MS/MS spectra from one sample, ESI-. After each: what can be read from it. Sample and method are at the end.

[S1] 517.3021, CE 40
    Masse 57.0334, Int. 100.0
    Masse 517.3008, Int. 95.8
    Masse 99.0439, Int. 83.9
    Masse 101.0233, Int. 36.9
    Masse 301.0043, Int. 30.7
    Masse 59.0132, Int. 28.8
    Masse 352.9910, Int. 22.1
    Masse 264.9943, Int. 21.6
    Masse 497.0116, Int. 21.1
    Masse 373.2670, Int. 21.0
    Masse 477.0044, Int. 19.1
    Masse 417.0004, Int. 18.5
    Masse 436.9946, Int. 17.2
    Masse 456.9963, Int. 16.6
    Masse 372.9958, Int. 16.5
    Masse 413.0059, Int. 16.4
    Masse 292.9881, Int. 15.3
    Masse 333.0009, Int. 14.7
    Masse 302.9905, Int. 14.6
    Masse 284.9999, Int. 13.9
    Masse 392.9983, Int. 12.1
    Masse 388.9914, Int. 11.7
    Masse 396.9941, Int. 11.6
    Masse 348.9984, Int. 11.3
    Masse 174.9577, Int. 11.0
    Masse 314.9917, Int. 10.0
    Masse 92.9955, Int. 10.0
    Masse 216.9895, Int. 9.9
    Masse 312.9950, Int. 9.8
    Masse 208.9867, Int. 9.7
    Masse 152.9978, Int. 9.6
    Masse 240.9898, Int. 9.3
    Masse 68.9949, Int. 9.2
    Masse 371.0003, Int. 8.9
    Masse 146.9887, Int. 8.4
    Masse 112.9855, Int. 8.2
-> Ion formula probably C26H45O10-. A better scan would help confirm this. The spectrum may be mixed. Retention 387 s.

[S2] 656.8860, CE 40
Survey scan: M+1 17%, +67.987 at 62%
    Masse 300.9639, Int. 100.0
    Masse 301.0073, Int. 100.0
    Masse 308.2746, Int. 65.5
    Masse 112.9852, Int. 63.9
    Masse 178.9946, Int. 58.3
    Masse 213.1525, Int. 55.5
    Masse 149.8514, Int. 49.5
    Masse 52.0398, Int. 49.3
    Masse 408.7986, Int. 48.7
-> Likely inorganic or metal-containing ion. A better scan would help confirm this. Retention 390 s.

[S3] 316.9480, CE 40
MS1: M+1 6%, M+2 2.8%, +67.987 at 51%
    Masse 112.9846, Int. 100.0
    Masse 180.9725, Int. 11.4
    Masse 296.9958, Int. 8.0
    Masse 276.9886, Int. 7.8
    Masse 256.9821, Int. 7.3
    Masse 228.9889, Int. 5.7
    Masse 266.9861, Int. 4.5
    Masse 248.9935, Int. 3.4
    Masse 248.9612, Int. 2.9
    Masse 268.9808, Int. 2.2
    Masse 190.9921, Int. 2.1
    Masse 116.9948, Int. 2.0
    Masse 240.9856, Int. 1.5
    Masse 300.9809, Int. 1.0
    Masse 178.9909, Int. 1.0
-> Reads as salt cluster ion (C5HO6F6Na2-). Retention 388 s.

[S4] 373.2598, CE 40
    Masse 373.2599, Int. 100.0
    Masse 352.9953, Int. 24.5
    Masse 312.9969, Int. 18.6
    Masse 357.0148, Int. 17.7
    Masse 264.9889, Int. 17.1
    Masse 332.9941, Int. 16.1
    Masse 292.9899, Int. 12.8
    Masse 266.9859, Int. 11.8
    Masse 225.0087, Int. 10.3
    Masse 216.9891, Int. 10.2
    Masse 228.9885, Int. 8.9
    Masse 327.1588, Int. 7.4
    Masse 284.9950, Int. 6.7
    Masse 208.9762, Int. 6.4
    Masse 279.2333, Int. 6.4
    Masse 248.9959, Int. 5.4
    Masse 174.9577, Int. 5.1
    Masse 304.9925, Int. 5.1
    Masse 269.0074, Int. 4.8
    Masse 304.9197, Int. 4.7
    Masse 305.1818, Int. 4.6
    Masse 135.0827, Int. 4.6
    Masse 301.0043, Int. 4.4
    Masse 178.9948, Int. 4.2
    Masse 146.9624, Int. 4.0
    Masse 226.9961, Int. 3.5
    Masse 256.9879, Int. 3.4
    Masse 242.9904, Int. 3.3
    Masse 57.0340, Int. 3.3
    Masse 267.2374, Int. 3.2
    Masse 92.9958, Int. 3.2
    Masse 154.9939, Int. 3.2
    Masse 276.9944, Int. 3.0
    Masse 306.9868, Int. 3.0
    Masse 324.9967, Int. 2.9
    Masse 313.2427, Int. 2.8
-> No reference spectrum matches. No confident formula. The spectrum may be mixed. Retention 390 s.

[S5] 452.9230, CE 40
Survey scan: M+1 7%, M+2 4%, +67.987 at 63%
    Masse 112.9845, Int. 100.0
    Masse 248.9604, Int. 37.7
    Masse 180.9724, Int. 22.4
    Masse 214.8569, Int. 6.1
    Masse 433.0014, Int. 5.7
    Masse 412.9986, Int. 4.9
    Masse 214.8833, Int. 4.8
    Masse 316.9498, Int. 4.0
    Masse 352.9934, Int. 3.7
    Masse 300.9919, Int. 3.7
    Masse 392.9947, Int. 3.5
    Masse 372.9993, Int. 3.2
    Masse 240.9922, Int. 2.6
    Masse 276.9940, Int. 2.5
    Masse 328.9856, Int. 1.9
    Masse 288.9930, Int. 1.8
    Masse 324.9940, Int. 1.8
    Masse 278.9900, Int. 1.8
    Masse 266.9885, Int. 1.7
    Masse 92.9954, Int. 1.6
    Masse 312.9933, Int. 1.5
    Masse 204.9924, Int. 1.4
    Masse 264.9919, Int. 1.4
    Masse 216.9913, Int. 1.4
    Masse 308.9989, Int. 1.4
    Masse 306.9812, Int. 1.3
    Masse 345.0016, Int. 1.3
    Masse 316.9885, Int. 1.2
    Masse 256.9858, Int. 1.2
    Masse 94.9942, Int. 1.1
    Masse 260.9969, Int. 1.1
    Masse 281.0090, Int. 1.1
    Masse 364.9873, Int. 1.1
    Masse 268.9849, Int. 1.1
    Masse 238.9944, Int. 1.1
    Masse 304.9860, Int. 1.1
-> Reads as salt cluster ion (C7H7O14Na6-). Retention 390 s.

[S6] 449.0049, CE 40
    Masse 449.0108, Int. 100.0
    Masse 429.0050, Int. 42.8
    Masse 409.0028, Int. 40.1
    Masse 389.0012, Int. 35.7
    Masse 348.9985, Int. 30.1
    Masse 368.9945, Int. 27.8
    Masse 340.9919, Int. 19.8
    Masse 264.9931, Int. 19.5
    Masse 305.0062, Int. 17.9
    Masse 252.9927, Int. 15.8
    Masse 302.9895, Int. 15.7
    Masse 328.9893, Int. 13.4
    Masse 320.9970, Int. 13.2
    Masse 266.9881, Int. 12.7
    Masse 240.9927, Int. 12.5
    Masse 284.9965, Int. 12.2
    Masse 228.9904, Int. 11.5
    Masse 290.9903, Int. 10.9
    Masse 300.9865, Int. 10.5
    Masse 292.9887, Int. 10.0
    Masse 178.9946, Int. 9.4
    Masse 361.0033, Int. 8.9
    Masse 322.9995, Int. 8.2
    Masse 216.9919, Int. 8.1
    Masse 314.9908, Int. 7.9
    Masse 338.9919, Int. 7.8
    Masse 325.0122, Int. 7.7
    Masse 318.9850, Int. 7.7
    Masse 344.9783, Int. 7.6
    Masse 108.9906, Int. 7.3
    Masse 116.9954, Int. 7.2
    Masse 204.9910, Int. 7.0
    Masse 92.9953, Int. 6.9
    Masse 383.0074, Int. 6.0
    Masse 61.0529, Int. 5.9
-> Likely metal adduct ion. The spectrum may be mixed. Retention 390 s.

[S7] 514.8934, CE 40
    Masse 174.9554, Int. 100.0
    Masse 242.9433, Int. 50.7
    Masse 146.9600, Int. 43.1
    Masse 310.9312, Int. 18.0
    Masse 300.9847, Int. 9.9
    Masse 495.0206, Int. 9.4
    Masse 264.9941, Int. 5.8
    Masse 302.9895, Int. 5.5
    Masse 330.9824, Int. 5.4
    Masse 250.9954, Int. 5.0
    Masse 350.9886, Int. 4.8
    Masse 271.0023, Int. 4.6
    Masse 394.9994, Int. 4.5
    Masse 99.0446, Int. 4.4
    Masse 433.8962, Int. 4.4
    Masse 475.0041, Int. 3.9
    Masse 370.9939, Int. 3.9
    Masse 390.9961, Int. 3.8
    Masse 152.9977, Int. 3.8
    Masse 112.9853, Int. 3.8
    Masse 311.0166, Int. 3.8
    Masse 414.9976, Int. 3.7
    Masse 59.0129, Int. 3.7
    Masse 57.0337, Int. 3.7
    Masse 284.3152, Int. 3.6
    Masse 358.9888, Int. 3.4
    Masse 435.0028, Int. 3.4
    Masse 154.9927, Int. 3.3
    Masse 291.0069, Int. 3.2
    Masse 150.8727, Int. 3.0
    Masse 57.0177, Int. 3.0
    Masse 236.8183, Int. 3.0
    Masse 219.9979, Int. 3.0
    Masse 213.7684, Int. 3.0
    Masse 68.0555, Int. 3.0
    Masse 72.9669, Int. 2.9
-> Likely inorganic or metal-containing ion. The spectrum may be mixed. Retention 389 s.

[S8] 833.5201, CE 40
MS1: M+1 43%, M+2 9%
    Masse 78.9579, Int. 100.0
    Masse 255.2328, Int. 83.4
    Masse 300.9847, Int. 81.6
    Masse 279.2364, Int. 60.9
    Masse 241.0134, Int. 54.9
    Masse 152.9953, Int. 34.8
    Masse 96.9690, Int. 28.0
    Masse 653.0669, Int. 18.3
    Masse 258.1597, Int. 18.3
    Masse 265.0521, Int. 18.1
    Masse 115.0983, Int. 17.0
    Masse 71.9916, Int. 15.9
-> C43H78O13P-; most likely C43H79O13P as [M-H]-. No structure assigned. Retention 387 s.

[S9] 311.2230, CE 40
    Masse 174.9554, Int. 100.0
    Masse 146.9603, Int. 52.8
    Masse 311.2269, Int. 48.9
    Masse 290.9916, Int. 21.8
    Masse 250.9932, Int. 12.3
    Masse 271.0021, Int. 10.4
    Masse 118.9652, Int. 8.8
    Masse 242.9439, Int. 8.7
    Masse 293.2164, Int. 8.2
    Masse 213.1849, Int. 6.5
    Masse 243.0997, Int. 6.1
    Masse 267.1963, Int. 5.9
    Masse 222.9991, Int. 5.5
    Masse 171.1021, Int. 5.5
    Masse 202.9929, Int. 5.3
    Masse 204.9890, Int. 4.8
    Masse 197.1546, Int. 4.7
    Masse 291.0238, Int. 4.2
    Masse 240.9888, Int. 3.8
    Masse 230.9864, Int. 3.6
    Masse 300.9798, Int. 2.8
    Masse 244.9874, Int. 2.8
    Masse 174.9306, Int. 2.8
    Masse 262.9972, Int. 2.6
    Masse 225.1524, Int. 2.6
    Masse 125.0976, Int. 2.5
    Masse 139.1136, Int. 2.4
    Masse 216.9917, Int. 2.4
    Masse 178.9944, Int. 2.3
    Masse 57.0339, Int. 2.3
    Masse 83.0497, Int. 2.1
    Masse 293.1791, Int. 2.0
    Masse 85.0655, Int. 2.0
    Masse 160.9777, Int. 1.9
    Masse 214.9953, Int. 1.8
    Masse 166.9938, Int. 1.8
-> The ion is C18H31O4-. A better scan would help confirm this. Some main peaks are unassigned, so the spectrum may be mixed. The spectrum may be mixed. Retention 391 s.

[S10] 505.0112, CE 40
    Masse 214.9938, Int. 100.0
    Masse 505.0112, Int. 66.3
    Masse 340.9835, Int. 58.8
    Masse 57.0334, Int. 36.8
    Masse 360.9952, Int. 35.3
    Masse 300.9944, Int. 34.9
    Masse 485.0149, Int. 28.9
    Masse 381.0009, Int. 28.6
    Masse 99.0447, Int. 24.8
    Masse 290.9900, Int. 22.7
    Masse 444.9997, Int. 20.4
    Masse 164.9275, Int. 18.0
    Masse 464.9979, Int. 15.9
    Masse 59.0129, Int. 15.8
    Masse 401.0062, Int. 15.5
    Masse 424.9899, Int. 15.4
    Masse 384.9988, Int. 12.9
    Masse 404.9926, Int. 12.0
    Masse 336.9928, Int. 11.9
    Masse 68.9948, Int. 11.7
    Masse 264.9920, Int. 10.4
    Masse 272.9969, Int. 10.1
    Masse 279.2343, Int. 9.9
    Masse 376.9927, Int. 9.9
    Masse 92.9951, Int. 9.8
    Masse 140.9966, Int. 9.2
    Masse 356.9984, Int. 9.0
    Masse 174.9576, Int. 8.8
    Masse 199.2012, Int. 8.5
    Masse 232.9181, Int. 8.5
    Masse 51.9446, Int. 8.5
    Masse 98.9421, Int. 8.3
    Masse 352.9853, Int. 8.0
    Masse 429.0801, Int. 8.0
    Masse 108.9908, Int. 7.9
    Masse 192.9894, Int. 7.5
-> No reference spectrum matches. No confident formula. The spectrum may be mixed. Retention 387 s.

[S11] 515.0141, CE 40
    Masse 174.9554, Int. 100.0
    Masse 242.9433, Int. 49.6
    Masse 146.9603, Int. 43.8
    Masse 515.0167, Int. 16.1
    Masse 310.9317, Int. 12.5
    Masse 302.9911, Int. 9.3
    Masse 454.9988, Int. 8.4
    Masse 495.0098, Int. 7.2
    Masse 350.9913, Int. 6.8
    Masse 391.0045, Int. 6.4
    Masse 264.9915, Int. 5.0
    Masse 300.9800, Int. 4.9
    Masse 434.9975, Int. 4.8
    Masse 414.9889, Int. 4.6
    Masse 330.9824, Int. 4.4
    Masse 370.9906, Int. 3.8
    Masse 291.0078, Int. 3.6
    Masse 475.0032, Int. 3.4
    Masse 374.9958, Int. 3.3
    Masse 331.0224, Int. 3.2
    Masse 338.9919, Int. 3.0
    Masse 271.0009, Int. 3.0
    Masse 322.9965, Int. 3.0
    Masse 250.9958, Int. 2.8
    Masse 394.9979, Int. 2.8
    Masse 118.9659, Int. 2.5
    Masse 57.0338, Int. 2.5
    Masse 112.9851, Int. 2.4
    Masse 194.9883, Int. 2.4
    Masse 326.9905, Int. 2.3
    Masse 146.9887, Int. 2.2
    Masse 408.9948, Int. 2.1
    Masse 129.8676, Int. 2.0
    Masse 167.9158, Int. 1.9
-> Likely inorganic or metal-containing ion. The spectrum may be mixed. Retention 390 s.

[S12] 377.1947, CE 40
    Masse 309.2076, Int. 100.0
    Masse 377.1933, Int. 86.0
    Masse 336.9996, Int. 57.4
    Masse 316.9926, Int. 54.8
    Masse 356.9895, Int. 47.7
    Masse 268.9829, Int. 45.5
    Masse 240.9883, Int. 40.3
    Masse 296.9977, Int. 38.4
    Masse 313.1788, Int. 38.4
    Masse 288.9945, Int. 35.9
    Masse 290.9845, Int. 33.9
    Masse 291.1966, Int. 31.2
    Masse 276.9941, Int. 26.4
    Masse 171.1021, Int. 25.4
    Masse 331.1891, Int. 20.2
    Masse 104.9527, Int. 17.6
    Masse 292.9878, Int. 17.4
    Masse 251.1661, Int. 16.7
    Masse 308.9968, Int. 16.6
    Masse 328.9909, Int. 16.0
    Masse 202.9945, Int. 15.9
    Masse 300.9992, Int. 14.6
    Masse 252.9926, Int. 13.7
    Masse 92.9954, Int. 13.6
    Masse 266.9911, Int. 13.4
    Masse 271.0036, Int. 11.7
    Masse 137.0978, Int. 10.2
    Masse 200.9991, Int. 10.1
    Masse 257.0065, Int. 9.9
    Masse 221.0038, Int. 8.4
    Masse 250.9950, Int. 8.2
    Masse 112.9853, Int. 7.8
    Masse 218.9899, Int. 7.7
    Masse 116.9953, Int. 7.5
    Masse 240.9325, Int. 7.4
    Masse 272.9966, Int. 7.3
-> The ion is C19H30NaO6-. Another ion of the same compound would help confirm this. Some main peaks are unassigned, so the spectrum may be mixed. The spectrum may be mixed. Retention 388 s.

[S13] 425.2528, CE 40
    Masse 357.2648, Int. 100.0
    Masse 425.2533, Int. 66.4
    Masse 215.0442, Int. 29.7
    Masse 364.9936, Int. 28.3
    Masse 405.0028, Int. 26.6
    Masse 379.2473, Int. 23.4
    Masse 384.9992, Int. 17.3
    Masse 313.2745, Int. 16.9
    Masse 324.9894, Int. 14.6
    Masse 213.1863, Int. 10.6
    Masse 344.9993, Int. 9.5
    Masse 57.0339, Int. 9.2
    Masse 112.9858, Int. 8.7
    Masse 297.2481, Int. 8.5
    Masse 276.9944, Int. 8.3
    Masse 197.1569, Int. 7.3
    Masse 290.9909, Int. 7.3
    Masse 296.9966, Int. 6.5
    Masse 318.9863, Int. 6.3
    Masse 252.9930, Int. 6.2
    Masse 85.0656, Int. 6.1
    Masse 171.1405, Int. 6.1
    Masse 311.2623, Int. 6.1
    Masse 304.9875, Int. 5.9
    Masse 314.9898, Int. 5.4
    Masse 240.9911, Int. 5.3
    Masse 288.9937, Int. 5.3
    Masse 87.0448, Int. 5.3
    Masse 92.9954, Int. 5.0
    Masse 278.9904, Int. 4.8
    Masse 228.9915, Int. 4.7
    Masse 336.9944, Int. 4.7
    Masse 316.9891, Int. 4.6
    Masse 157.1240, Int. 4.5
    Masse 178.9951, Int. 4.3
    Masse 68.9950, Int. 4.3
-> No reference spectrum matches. No confident formula. The spectrum may be mixed. Retention 388 s.

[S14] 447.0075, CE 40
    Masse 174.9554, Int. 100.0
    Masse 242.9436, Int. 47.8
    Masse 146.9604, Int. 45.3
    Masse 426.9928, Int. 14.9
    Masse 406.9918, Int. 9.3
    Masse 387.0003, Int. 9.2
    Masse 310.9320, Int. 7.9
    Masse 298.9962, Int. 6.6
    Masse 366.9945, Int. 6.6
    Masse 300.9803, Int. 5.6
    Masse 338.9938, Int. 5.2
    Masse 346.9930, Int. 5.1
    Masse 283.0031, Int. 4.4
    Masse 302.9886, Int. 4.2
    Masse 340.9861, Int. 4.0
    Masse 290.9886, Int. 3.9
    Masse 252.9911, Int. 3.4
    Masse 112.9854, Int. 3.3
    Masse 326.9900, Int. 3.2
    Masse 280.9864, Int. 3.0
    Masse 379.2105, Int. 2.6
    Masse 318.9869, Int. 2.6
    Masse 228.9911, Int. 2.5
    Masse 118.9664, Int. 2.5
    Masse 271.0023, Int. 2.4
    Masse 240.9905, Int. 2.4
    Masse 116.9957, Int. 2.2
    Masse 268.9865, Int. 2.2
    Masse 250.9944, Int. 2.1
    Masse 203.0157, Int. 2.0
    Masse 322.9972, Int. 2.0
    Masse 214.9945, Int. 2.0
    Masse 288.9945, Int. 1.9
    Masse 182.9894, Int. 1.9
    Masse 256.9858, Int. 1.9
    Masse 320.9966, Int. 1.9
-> Likely inorganic or metal-containing ion. The spectrum may be mixed. Retention 391 s.

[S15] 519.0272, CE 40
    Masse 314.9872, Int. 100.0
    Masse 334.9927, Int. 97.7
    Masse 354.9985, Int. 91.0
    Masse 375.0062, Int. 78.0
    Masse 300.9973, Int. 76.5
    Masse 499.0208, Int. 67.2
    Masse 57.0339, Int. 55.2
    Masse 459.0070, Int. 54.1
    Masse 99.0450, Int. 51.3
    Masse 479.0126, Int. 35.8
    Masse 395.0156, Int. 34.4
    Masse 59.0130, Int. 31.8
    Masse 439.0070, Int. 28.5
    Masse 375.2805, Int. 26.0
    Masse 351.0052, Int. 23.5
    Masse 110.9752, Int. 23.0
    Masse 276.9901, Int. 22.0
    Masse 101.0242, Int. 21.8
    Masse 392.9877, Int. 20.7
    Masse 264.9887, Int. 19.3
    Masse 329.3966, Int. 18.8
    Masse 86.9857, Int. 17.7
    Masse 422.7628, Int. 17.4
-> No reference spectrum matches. Formula candidates: C22H16ClN2O9S- (score 0.28, explains 80%). The spectrum may be mixed. Retention 387 s.

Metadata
Organism: Triticum aestivum
Instrument: Thermo Q Exactive HF-X Orbitrap
Material: grain
Extract: 80% methanol
Method: negative polarity, C18
Strain: Zhengmai 7698
This injection: chromatography: Reversed phase; Thermo Hypersil GOLD C18 (100 x 2.1mm, 1.9um); sample source: wheat grains
Project: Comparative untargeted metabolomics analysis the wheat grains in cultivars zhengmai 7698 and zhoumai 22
